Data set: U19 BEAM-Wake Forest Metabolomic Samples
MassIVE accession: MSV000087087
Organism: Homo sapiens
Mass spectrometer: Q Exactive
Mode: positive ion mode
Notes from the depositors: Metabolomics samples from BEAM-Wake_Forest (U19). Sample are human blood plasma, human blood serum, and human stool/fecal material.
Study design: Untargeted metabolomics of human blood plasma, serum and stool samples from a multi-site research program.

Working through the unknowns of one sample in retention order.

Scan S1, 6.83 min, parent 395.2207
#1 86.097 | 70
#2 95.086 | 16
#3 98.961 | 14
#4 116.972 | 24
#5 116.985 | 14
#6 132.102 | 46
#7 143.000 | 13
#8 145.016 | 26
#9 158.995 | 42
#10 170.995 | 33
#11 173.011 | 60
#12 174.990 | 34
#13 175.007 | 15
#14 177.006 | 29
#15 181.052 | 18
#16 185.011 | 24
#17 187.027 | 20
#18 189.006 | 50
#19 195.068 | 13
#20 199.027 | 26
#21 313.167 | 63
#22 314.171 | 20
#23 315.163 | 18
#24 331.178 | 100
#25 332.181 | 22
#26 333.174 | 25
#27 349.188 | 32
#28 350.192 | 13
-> Fragments with one fitting formula: 132.102 C6H14NO2+, 95.086 C7H11+, 86.097 C5H12N+. Formula: undetermined. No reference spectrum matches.

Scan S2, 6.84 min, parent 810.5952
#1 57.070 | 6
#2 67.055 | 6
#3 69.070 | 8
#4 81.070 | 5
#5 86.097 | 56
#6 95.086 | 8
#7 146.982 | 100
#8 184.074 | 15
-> Fragments with one fitting formula: 95.086 C7H11+, 86.097 C5H12N+, 81.070 C6H9+, 69.070 C5H9+, 67.055 C5H7+, 57.070 C4H9+. Formula: undetermined. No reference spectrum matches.

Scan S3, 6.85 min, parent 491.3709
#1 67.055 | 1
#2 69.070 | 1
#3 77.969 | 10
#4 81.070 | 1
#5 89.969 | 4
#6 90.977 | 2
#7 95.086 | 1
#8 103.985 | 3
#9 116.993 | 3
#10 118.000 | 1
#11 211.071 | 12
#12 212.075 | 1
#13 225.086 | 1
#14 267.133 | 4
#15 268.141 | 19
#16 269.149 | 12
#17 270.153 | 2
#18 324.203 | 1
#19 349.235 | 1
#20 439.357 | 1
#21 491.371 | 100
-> Fragments with one fitting formula: 95.086 C7H11+, 81.070 C6H9+. Formula: undetermined. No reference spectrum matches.

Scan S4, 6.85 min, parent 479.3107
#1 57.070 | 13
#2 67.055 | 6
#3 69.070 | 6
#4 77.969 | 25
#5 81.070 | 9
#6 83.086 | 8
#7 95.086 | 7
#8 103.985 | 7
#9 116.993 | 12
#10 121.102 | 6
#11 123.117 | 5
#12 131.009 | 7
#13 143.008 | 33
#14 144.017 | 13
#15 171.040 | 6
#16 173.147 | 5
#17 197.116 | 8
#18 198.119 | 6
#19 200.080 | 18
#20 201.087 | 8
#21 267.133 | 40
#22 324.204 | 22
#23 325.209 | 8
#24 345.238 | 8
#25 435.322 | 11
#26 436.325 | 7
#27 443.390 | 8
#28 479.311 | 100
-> Precursor loses CO2 to 435.322. Fragments with one fitting formula: 123.117 C9H15+, 121.102 C9H13+, 95.086 C7H11+, 83.086 C6H11+, 81.070 C6H9+, 69.070 C5H9+, 67.055 C5H7+, 57.070 C4H9+. Formula: undetermined. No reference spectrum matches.

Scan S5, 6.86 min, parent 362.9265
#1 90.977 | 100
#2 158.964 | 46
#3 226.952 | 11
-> Likely salt cluster ion: C5H5O10Na6+. (p = 0.94)

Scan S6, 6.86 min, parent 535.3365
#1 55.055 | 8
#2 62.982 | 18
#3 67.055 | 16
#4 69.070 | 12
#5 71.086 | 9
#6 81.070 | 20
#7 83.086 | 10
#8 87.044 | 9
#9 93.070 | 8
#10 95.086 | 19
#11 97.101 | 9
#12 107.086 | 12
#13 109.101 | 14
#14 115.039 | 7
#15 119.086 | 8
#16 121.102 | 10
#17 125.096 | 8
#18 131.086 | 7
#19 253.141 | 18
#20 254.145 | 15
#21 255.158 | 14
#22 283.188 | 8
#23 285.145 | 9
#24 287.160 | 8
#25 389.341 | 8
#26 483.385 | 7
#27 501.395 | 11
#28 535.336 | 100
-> Ion formula probably C27H48N2NaO7+. Another ion of the same compound would help confirm this. (p = 0.70).
Assigned peaks: 55.055 C4H7+; 67.055 C5H7+; 69.070 C5H9+; 71.086 C5H11+; 81.070 C6H9+; 83.086 C6H11+; 87.044 C4H7O2+; 93.070 C7H9+; 95.086 C7H11+; 97.101 C7H13+; 107.086 C8H11+; 109.101 C8H13+; 115.039 C5H7O3+; 119.086 C9H11+; 121.102 C9H13+; 125.096 C8H13O+; 131.086 C10H11+; 253.141 C12H22NaO4+; 255.158 C12H24NaO4+; 283.188 C14H28NaO4+; 285.145 C13H21N2O5+; 389.341 C26H45O2+; 535.336 C27H48N2NaO7+ (precursor)

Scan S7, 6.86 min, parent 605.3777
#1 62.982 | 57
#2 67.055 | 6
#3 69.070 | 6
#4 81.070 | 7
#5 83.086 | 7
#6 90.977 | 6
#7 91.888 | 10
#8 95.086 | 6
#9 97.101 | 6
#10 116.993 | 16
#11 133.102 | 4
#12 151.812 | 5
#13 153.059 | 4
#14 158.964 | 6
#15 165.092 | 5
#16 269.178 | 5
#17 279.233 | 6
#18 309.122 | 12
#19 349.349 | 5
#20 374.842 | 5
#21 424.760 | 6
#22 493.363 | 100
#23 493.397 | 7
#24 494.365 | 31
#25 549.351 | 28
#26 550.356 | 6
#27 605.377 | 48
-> Fragments with one fitting formula: 165.092 C10H13O2+, 97.101 C7H13+, 95.086 C7H11+, 83.086 C6H11+, 81.070 C6H9+, 69.070 C5H9+, 67.055 C5H7+. Formula: undetermined. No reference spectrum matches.

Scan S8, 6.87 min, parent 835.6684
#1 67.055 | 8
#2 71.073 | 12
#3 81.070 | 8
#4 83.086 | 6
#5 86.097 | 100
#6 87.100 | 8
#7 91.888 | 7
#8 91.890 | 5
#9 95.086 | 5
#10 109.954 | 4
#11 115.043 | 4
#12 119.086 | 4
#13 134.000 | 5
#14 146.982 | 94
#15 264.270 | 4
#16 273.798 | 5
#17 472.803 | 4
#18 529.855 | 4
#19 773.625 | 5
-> Ion formula probably C47H93N2NaO6P+. (p = 0.65).
Assigned peaks: 67.055 C5H7+; 81.070 C6H9+; 83.086 C6H11+; 86.097 C5H12N+; 95.086 C7H11+; 119.086 C9H11+; 134.000 C3H5NO3P+; 146.982 C2H5NaO4P+; 264.270 C18H34N+

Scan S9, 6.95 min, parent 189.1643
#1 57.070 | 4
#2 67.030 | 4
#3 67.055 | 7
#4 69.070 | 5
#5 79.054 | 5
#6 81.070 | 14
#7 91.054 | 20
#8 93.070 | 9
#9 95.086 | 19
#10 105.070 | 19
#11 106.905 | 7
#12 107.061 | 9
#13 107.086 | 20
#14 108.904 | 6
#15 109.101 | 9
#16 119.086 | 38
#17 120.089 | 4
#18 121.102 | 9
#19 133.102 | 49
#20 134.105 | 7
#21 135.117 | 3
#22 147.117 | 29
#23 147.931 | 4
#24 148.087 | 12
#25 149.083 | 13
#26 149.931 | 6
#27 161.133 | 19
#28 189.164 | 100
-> Ion formula probably C14H21+. (p = 0.86).
Assigned peaks: 57.070 C4H9+; 67.055 C5H7+; 69.070 C5H9+; 79.054 C6H7+; 81.070 C6H9+; 91.054 C7H7+; 93.070 C7H9+; 95.086 C7H11+; 105.070 C8H9+; 107.086 C8H11+; 109.101 C8H13+; 119.086 C9H11+; 121.102 C9H13+; 133.102 C10H13+; 135.117 C10H15+; 147.117 C11H15+; 161.133 C12H17+; 189.164 C14H21+ (precursor)

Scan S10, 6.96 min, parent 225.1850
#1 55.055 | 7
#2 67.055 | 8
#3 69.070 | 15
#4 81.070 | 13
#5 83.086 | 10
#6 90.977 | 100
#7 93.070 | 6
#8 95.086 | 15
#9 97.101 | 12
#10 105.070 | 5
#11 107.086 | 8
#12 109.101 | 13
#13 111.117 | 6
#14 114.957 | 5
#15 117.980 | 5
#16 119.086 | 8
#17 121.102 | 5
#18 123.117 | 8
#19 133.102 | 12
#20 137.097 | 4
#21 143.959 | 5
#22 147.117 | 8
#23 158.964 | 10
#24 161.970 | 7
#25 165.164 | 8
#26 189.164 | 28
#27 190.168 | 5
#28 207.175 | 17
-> The ion is C14H25O2+. (p = 1.00).
Assigned peaks: 55.055 C4H7+; 67.055 C5H7+; 69.070 C5H9+; 81.070 C6H9+; 83.086 C6H11+; 93.070 C7H9+; 95.086 C7H11+; 97.101 C7H13+; 105.070 C8H9+; 107.086 C8H11+; 109.101 C8H13+; 111.117 C8H15+; 119.086 C9H11+; 121.102 C9H13+; 123.117 C9H15+; 137.097 C9H13O+; 147.117 C11H15+; 165.164 C12H21+; 189.164 C14H21+; 207.175 C14H23O+

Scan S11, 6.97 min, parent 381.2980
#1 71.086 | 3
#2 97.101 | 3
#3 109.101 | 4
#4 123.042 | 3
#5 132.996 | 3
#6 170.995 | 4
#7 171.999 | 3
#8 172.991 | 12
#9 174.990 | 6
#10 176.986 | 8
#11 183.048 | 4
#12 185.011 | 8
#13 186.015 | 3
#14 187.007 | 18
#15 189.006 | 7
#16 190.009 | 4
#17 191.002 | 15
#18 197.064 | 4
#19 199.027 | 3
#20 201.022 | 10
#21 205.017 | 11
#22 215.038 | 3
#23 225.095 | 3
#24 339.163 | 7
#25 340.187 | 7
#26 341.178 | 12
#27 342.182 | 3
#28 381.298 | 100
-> The ion is C21H42NaO4+. Another ion of the same compound would help confirm this.

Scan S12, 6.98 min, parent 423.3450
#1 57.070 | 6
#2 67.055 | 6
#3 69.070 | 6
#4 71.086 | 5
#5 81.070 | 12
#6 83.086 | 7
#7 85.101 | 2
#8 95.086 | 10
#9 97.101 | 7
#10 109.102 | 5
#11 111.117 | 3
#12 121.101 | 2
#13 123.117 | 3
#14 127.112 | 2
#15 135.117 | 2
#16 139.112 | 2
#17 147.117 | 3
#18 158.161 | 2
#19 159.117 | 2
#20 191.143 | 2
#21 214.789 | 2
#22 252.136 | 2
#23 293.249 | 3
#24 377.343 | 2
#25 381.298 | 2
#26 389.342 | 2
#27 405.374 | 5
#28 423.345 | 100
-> Ion formula probably C24H48NaO4+. (p = 0.70).
Assigned peaks: 57.070 C4H9+; 67.055 C5H7+; 69.070 C5H9+; 71.086 C5H11+; 81.070 C6H9+; 83.086 C6H11+; 85.101 C6H13+; 95.086 C7H11+; 97.101 C7H13+; 109.102 C8H13+; 111.117 C8H15+; 121.101 C9H13+; 123.117 C9H15+; 127.112 C8H15O+; 135.117 C10H15+; 139.112 C9H15O+; 147.117 C11H15+; 159.117 C12H15+; 191.143 C13H19O+; 381.298 C21H42NaO4+; 423.345 C24H48NaO4+ (precursor)

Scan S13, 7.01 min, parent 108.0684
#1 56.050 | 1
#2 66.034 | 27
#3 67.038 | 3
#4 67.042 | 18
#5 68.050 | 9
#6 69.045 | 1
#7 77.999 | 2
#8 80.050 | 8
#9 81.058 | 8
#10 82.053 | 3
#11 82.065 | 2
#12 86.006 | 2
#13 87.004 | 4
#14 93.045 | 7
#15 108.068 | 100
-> Precursor loses HCN to 81.058. Fragments with one fitting formula: 93.045 C5H5N2+, 80.050 C5H6N+, 68.050 C4H6N+, 66.034 C4H4N+. Formula: undetermined. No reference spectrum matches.

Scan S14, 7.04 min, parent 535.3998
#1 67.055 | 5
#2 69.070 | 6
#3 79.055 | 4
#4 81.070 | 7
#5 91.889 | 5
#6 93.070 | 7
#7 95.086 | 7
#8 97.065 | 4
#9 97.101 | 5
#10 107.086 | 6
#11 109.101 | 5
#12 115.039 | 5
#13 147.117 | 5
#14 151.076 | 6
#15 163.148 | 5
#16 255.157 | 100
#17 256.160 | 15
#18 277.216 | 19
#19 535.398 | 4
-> Ion formula probably C32H55O6+. Another ion of the same compound would help confirm this.

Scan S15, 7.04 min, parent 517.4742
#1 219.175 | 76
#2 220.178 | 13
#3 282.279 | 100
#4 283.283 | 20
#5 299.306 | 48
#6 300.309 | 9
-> Candidate ion formulas, none certain: C33H61N2O2+, score 0.26. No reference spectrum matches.

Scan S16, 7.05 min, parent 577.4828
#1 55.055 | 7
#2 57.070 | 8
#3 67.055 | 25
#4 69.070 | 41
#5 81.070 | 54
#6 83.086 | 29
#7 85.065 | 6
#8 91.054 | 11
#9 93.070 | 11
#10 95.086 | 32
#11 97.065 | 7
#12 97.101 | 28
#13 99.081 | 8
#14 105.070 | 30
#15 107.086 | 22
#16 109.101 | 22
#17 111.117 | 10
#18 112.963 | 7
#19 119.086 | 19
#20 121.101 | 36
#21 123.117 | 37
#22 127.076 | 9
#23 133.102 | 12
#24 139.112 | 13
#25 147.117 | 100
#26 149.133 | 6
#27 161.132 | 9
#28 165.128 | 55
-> Ion formula probably C36H65O5+. This spectrum alone may not be enough to confirm it. (p = 0.70).
Assigned peaks: 55.055 C4H7+; 57.070 C4H9+; 67.055 C5H7+; 69.070 C5H9+; 81.070 C6H9+; 83.086 C6H11+; 85.065 C5H9O+; 91.054 C7H7+; 93.070 C7H9+; 95.086 C7H11+; 97.065 C6H9O+; 97.101 C7H13+; 99.081 C6H11O+; 105.070 C8H9+; 107.086 C8H11+; 109.101 C8H13+; 111.117 C8H15+; 119.086 C9H11+; 121.101 C9H13+; 123.117 C9H15+; 127.076 C7H11O2+; 133.102 C10H13+; 139.112 C9H15O+; 147.117 C11H15+; 149.133 C11H17+; 161.132 C12H17+; 165.128 C11H17O+

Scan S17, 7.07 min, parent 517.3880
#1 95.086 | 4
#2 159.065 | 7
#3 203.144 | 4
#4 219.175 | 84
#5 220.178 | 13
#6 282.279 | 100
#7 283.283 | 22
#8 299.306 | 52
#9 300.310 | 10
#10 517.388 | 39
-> Ion formula probably C32H53O5+. A better scan would help confirm this. Some main peaks are unassigned, so the spectrum may be mixed.

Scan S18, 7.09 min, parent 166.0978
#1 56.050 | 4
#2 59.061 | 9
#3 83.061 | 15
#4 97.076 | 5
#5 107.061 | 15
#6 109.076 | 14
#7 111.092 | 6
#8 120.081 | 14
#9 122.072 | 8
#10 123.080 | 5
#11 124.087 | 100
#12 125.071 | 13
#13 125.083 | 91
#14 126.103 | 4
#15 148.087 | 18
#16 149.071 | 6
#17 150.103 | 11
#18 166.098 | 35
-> Ion C8H12N3O+, likely [M+H]+ of C8H11N3O; structure open. (p = 0.88).
Assigned peaks: 56.050 C3H6N+; 59.061 C2H7N2+; 83.061 C4H7N2+; 97.076 C5H9N2+; 107.061 C6H7N2+; 109.076 C6H9N2+; 111.092 C6H11N2+; 122.072 C6H8N3+; 124.087 C6H10N3+; 125.071 C6H9N2O+; 148.087 C8H10N3+; 149.071 C8H9N2O+; 166.098 C8H12N3O+ (precursor)
Possible structures for C8H11N3O [M+H]+ (probability): N-(2,5-dimethylpyrimidin-4-yl)acetamide, CC(=O)Nc1nc(C)ncc1C (in silico): 0.09; CC(=O)Nc1cnc(C)nc1C (in silico): 0.04; CC(=O)Nc1nc(C)cnc1C (in silico): 0.04; other: 0.83

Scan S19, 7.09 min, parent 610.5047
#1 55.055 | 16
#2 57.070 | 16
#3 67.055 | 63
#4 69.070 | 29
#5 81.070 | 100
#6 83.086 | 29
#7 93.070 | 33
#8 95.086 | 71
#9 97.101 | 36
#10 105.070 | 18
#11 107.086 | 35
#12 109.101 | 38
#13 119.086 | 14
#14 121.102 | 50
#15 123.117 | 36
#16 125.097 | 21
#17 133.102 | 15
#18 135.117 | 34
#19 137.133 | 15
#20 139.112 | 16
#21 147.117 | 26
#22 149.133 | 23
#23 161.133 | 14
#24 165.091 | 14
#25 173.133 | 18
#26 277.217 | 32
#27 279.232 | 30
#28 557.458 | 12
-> A weak lead: FA 36:4;O4, C36H64O6, [M+NH4]+. (p = 0.51).
Assigned peaks: 55.055 C4H7+; 57.070 C4H9+; 67.055 C5H7+; 69.070 C5H9+; 81.070 C6H9+; 83.086 C6H11+; 93.070 C7H9+; 95.086 C7H11+; 97.101 C7H13+; 105.070 C8H9+; 107.086 C8H11+; 109.101 C8H13+; 119.086 C9H11+; 121.102 C9H13+; 123.117 C9H15+; 125.097 C8H13O+; 133.102 C10H13+; 135.117 C10H15+; 137.133 C10H17+; 139.112 C9H15O+; 147.117 C11H15+; 149.133 C11H17+; 161.133 C12H17+; 165.091 C10H13O2+; 173.133 C13H17+; 277.217 C18H29O2+; 279.232 C18H31O2+; 557.458 C36H61O4+
